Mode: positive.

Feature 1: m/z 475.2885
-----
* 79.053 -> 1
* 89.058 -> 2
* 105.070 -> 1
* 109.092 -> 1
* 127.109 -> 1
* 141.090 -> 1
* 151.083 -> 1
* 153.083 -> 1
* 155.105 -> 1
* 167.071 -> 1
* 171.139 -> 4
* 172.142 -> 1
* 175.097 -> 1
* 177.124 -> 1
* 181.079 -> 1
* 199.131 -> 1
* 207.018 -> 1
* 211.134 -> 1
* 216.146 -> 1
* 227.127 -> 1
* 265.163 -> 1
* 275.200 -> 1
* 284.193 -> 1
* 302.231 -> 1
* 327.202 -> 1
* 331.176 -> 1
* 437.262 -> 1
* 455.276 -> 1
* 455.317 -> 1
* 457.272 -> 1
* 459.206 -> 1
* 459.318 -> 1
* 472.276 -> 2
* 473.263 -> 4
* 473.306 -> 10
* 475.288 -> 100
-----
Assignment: Ion formula C22H44NaO9+; adduct and structure open. This ion alone may not settle the call. Retention time: 4.8 min.

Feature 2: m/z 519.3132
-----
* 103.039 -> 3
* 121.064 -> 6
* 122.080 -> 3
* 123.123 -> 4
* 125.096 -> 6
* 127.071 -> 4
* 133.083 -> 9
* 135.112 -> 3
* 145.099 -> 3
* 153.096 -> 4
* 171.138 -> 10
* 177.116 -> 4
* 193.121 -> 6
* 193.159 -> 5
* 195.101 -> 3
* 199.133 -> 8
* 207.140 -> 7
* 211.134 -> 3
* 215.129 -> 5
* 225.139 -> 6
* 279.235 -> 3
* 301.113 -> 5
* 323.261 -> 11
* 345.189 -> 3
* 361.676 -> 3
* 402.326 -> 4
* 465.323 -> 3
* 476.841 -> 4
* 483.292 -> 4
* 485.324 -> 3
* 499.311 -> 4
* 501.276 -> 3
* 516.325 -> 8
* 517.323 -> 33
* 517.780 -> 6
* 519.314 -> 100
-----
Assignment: Best ion formula, uncertain: C24H48NaO10+. This ion alone may not settle the call. Retention time: 4.8 min.

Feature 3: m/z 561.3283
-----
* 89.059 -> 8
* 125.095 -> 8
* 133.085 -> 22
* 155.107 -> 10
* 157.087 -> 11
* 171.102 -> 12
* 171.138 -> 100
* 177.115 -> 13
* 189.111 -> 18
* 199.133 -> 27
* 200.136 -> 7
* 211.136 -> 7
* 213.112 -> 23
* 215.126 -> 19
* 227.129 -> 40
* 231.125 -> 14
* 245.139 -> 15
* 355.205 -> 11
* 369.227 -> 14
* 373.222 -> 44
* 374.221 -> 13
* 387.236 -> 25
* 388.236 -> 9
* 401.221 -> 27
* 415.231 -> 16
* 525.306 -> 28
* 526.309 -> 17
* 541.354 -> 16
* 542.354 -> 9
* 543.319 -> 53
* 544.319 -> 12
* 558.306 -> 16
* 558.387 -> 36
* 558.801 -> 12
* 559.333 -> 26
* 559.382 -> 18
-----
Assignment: Best ion formula, uncertain: C28H49O11+. Retention time: 4.8 min.
Fragment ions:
- 89.059 C4H9O2+
- 125.095 C8H13O+
- 133.085 C6H13O3+
- 155.107 C9H15O2+
- 171.102 C9H15O3+
- 171.138 C10H19O2+
- 189.111 C9H17O4+
- 199.133 C11H19O3+
- 213.112 C11H17O4+
- 245.139 C12H21O5+
- 369.227 C20H33O6+
- 373.222 C19H33O7+
- 387.236 C20H35O7+
- 415.231 C21H35O8+
- 525.306 C28H45O9+ loss of 2 H2O

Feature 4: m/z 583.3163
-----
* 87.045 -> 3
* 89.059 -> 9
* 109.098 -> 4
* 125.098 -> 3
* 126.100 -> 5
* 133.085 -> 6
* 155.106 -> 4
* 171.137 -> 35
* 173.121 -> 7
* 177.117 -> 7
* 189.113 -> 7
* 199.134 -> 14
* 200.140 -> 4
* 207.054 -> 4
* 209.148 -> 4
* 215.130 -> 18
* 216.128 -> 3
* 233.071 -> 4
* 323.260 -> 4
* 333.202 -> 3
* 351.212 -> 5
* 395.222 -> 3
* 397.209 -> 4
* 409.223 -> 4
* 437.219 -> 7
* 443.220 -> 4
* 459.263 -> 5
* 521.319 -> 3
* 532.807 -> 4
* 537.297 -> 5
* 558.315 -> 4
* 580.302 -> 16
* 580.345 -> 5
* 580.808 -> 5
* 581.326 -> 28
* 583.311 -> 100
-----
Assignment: Low-mass fragments fit 89.059 C4H9O2+, 87.045 C4H7O2+. Possible markers: 89.059 (polyethylene glycol unit). Retention time: 4.8 min.

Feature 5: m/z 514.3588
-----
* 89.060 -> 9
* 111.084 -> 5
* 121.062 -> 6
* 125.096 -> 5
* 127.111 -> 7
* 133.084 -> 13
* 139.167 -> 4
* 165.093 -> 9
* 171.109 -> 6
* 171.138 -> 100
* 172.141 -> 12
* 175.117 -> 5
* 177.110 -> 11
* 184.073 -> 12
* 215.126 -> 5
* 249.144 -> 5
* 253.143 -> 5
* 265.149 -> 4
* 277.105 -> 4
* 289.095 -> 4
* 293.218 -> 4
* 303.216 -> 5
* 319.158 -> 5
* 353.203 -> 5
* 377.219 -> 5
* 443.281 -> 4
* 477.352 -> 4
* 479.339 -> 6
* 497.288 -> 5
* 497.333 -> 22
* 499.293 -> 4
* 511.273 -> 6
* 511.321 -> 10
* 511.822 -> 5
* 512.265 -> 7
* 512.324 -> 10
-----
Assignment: Likely formula C24H48O10 ([M+NH4]+, ion C24H52NO10+). A better scan would help confirm this. Retention time: 4.8 min.
Structure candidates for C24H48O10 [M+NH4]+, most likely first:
- CCCCCCCC(=O)OCCOCCOCCOCCOCCOCCOCCOCCO 38%
- CCCCC(CC)C(=O)OCCOCCOCCOCCOCCOCCOCCOCCO 21%
- not listed 41%
Fragment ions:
- 89.060 C4H9O2+
- 125.096 C8H13O+
- 127.111 C8H15O+
- 171.138 C10H19O2+
- 184.073 C9H12O4+•
- 215.126 C11H19O4+
- 253.143 C14H21O4+
- 497.333 C24H49O10+ loss of NH3

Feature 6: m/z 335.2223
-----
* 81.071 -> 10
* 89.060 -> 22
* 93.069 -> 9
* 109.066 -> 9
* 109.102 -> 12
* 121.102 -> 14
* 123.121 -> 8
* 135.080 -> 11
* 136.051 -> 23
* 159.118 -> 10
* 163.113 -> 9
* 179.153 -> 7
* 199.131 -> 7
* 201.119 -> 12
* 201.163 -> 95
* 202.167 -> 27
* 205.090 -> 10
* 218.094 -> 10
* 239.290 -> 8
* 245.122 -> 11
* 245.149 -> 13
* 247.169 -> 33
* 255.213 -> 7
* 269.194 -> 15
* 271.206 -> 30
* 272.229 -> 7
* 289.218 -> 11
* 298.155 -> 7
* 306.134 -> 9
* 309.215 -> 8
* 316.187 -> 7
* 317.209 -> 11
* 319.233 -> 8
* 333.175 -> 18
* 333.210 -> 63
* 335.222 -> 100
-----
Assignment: Likely formula C20H30O4 ([M+H]+, ion C20H31O4+). Retention time: 4.8 min.

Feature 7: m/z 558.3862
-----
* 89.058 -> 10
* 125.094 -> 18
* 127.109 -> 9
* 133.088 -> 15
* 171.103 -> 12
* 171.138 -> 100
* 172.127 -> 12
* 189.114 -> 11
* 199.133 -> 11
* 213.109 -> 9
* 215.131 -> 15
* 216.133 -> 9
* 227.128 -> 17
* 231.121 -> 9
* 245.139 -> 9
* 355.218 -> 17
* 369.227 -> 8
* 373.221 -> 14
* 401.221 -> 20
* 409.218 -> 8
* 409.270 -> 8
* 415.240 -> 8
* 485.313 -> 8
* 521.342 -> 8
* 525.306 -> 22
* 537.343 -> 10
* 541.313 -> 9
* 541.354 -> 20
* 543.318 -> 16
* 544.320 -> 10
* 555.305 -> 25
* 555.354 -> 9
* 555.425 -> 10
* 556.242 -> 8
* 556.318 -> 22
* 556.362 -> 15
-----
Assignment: Ion formula C26H56NO11+; adduct and structure open. A better scan would help confirm this. Retention time: 4.8 min.

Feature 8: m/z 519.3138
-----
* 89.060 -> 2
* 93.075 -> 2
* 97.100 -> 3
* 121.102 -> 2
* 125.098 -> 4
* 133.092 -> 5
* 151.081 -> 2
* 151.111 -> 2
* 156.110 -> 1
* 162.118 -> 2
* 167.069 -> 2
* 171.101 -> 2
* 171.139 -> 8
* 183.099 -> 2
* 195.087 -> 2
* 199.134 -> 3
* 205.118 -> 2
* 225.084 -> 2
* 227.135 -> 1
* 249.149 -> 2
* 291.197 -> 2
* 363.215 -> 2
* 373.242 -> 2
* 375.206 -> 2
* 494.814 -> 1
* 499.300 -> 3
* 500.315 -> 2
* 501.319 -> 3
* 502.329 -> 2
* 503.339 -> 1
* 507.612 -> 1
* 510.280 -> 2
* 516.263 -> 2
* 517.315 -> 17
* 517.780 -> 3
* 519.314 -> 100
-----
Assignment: Best ion formula, uncertain: C24H48NaO10+. This ion alone may not settle the call. Retention time: 4.8 min.

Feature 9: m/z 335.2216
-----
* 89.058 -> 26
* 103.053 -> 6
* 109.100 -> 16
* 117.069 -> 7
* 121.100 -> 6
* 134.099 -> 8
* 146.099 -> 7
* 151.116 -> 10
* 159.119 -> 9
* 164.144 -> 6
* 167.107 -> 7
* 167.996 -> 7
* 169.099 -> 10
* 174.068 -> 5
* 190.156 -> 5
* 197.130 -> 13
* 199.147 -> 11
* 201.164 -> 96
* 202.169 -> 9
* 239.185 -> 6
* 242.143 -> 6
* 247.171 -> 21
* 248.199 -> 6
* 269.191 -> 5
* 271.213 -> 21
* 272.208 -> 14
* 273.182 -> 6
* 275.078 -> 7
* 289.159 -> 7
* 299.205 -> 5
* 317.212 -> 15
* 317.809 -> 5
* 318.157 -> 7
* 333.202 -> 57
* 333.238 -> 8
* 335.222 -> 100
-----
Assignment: Likely formula C20H30O4 ([M+H]+, ion C20H31O4+). Retention time: 4.9 min.

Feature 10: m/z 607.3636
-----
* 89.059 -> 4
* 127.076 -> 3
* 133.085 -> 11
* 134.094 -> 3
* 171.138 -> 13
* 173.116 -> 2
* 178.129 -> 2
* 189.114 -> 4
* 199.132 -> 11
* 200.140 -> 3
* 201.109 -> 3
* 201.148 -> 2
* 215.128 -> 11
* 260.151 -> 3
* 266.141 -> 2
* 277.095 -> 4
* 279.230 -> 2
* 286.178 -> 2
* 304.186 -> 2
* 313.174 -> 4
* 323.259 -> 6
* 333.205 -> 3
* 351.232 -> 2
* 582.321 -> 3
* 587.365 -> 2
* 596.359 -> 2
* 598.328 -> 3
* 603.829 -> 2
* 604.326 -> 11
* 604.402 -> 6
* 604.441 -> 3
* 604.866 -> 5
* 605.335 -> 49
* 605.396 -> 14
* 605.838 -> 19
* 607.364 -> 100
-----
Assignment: Low-mass fragments fit 171.138 C10H19O2+, 127.076 C7H11O2+, 89.059 C4H9O2+. Retention time: 4.8 min.

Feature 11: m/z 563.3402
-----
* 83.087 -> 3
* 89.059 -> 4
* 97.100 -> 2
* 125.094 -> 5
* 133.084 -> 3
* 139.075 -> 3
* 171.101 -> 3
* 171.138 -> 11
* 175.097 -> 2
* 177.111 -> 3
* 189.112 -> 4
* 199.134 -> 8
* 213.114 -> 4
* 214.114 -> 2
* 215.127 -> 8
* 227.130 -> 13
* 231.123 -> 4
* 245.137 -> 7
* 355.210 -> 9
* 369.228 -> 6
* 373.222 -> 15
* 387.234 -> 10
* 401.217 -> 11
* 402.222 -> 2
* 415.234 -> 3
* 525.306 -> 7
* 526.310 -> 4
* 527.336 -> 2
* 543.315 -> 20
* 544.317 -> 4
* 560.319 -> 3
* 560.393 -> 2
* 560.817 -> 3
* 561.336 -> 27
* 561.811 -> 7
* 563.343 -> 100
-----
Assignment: Low-mass fragments fit 171.138 C10H19O2+, 89.059 C4H9O2+. Retention time: 4.8 min.

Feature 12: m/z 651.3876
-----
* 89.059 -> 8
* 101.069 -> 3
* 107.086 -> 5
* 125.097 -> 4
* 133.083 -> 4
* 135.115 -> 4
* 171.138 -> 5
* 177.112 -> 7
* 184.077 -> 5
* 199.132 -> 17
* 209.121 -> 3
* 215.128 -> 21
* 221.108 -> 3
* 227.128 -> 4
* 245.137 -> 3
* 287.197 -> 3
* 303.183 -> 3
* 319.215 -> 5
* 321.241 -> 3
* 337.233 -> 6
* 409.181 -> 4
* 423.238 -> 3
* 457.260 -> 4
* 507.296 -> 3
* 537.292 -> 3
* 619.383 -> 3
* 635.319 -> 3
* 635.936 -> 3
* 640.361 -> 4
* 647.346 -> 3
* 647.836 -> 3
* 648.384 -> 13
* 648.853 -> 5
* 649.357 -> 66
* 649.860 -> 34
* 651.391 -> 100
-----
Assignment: Low-mass fragments fit 171.138 C10H19O2+, 107.086 C8H11+. Retention time: 4.8 min.

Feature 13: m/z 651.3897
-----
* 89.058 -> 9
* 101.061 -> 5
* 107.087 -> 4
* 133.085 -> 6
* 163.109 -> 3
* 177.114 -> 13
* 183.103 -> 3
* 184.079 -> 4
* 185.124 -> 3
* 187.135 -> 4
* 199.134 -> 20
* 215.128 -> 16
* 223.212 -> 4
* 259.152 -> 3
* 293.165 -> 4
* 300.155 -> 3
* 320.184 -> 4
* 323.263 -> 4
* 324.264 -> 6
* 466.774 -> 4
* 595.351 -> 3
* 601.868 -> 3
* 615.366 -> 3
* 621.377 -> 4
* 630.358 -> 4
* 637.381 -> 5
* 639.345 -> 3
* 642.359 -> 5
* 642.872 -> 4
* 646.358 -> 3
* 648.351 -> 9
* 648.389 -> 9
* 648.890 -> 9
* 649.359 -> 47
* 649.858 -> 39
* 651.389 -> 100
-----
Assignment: Best ion formula, uncertain: C36H59O8S+. A better scan would help confirm this. Retention time: 4.9 min.

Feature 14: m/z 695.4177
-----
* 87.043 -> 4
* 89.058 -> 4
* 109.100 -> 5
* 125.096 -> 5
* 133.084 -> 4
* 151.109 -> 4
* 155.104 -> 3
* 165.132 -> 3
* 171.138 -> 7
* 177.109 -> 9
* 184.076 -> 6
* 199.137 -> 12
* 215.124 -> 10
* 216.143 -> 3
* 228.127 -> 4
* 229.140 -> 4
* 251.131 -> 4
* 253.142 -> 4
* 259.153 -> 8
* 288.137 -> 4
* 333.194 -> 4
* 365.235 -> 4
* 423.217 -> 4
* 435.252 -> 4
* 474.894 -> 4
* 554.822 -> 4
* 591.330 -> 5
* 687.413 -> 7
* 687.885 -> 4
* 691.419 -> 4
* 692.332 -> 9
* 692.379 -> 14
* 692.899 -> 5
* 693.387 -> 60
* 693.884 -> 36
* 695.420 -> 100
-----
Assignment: Low-mass fragments fit 171.138 C10H19O2+, 125.096 C8H13O+. Retention time: 4.8 min.

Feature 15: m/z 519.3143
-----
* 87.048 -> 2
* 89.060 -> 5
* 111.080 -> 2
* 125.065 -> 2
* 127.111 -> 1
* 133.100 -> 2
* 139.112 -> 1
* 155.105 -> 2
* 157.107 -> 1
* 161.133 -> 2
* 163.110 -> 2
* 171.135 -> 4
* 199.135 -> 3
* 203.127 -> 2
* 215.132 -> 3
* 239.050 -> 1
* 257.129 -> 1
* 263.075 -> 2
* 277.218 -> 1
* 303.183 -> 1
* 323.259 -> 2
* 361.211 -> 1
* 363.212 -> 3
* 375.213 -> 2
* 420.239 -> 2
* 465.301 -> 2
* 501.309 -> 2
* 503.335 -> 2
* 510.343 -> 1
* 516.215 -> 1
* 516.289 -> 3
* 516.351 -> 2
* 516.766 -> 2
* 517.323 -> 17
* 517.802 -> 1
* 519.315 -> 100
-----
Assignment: Best ion formula, uncertain: C24H48NaO10+. This ion alone may not settle the call. Retention time: 4.8 min.

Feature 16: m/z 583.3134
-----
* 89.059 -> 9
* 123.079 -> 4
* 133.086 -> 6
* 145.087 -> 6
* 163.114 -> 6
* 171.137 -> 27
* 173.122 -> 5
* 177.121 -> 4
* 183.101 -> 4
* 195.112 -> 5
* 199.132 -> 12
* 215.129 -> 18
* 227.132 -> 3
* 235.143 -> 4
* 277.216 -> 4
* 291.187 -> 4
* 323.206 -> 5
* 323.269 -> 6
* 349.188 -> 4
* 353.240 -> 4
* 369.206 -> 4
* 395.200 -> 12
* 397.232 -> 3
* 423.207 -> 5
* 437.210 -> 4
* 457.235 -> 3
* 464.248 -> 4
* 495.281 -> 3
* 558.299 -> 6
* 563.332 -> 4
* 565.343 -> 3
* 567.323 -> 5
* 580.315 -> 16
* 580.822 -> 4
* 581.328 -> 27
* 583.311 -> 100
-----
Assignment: Low-mass fragments fit 133.086 C6H13O3+, 89.059 C4H9O2+. Possible markers: 133.086 (polyethylene glycol unit), 89.059 (polyethylene glycol unit). Retention time: 4.8 min.
